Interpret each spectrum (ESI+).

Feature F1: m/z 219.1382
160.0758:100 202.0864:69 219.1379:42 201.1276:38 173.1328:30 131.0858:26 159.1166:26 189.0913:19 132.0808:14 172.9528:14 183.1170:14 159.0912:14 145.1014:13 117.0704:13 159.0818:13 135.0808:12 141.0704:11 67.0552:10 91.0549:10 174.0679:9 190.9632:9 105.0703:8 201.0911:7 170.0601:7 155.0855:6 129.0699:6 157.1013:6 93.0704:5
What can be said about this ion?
Composition C14H19O2+; not identified further. RT 1.3 min.

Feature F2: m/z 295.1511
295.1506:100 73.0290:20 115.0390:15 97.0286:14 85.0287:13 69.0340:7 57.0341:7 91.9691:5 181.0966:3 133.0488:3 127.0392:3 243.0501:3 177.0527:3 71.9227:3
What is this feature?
Low-mass fragments fit 127.0392 C6H7O3+, 115.0390 C5H7O3+, 97.0286 C5H5O2+, 85.0287 C4H5O2+, 73.0290 C3H5O2+, 69.0340 C4H5O+, 57.0341 C3H5O+. No confident formula. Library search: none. RT 1.2 min.

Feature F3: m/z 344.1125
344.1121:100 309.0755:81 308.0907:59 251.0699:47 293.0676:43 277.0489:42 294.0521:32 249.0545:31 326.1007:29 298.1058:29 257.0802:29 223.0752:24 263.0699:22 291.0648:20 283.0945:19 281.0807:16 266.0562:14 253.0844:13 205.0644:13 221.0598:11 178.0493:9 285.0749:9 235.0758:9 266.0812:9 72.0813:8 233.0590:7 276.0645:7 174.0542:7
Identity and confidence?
Best ion formula, uncertain: C18H18NO6+. RT 1.3 min.
Fragment ions: m/z 344.1121 C18H18NO6+ precursor; m/z 309.0755 C18H13O5+; m/z 294.0521 C17H10O5+•; m/z 293.0676 C17H11NO4+•; m/z 291.0648 C18H11O4+; m/z 281.0807 C17H13O4+; m/z 266.0812 C16H12NO3+; m/z 263.0699 C17H11O3+; m/z 251.0699 C16H11O3+; m/z 249.0545 C16H9O3+; m/z 235.0758 C16H11O2+; m/z 223.0752 C15H11O2+; m/z 221.0598 C15H9O2+; m/z 205.0644 C15H9O+; m/z 178.0493 C9H8NO3+; m/z 72.0813 C4H10N+

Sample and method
Organism or sample type: Solanum tuberosum
MS platform: Orbitrap
This injection: material: tuber skin (periderm); extract: methanol with 1% acetic acid
Repository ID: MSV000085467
